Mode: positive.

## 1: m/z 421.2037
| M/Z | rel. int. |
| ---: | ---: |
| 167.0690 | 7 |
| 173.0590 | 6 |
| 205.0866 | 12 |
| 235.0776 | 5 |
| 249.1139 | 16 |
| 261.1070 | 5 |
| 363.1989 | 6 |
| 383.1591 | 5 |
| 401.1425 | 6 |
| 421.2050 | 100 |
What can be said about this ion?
Formula: undetermined. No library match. Retention time: 152 s.
